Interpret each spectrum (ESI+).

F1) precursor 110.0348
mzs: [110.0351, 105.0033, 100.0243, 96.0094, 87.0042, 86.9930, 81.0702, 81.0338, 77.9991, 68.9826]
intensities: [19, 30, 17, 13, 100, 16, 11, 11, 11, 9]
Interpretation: The ion is C4H4N3O+. May be an in-source fragment. Much of the strong signal is not assigned to this ion. It comes off at 25 s.

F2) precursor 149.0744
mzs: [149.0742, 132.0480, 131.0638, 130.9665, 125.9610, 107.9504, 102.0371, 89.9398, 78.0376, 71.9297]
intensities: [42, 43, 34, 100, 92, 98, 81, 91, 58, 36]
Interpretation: The ion is C5H13N2OS+. May be an in-source fragment. It comes off at 148 s.

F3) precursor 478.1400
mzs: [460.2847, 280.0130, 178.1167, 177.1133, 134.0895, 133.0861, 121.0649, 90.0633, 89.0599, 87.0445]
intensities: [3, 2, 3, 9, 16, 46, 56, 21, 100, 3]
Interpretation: Small ions: 133.0861 C6H13O3+, 121.0649 C8H9O+, 89.0599 C4H9O2+. It comes off at 164 s.

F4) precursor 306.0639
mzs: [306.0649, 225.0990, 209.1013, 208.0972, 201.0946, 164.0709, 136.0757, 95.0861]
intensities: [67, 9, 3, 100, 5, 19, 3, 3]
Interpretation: Formula candidates: C11H16NO7S+ 0.87. The first would be C11H15NO7S as [M+H]+. Under C11H16NO7S+: main product ions: 208.0972 C11H14NO3+, 164.0709 C9H10NO2+. It comes off at 174 s.

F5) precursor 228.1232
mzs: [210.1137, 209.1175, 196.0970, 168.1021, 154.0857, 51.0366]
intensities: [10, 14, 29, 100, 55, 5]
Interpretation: Likely formula C11H17NO4 ([M+H]+, ion C11H18NO4+). Estimated probability 0.90. It comes off at 186 s.
Peak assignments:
  196.0970 C10H14NO3+ (loss of CH4O)
  168.1021 C9H14NO2+ (loss of C2H4O2)
  154.0857 C8H12NO2+ (loss of C3H6O2)

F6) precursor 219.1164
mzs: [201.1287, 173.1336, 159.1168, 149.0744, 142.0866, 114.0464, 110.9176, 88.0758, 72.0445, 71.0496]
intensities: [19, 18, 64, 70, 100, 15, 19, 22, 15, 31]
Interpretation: Likely formula C9H18N2O2S ([M+H]+, ion C9H19N2O2S+). Likely class: Carboxylic acids and derivatives. This scan alone may not settle the call. Estimated probability 0.91. It comes off at 205 s.
Ranked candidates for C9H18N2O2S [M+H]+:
  14% CC(C)C(=O)NCCC(=O)NCCS (in silico)
  7% N-[3-oxo-3-(2-sulfanylethylamino)propyl]butanamide, CCCC(=O)NCCC(=O)NCCS
  79% something else
Peak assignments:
  149.0744 C5H13N2OS+ (loss of C4H6O)
  142.0866 C7H12NO2+ (loss of C2H7NS)
  114.0464 C9H6+•
  88.0758 C4H10NO+
  72.0445 C3H6NO+
  71.0496 C4H7O+

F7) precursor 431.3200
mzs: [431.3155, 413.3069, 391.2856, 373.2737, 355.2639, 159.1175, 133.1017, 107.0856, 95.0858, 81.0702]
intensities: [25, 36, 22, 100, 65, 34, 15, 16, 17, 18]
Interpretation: Small ions: 159.1175 C12H15+, 133.1017 C10H13+, 107.0856 C8H11+, 95.0858 C7H11+, 81.0702 C6H9+. It comes off at 314 s.

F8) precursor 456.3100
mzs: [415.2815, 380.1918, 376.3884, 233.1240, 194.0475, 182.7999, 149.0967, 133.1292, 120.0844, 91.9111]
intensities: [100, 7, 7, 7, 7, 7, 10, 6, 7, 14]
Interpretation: Small ions: 149.0967 C10H13O+. It comes off at 347 s.

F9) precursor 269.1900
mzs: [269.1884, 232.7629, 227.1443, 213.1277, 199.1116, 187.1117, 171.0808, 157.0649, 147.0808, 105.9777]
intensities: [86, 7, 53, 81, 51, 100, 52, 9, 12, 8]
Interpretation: Losses from the precursor: C3H6 to 227.1443, C4H8 to 213.1277. It comes off at 364 s.

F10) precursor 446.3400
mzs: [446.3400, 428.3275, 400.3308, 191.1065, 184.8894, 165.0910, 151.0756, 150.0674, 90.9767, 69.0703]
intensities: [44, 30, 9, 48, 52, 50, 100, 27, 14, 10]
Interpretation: Small ions: 69.0703 C5H9+. It comes off at 495 s.

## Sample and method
Source: Rattus norvegicus
Acquired on: Q Exactive
Preparation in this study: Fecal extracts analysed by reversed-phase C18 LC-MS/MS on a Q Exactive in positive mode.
This injection: setting: chronic disruption of rhythms; treatment: control diet; material: feces
Dataset: ONR Primary - Rat - fecal
Tags: ONR, Stool, metabolomics, sleep, GNPS
